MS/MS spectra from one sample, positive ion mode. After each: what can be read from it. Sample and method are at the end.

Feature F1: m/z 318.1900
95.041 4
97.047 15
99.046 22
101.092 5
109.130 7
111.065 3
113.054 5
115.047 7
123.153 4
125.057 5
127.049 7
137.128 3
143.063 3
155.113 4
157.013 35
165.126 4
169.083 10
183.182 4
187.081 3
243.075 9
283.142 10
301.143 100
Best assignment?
Ion formula C15H28NO6+; adduct and structure open. A better scan would help confirm this. Much of the strong signal is not assigned to this ion. It comes off at 728 s.

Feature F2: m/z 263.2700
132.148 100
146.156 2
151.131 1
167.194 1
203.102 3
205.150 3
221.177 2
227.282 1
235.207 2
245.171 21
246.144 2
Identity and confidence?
Best ion formula, uncertain: C14H35N2O2+. A better scan would help confirm this. Much of the strong signal is not assigned to this ion. It comes off at 729 s.

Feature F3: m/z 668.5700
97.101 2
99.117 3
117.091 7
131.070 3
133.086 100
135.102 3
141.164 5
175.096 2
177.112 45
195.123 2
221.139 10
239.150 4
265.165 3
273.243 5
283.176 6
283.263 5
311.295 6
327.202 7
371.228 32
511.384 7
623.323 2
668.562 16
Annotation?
Fragments with one fitting formula: 141.164 C10H21+, 133.086 C6H13O3+, 117.091 C6H13O2+. It comes off at 729 s.

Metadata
Acquired on: LTQ Velos ETD
Study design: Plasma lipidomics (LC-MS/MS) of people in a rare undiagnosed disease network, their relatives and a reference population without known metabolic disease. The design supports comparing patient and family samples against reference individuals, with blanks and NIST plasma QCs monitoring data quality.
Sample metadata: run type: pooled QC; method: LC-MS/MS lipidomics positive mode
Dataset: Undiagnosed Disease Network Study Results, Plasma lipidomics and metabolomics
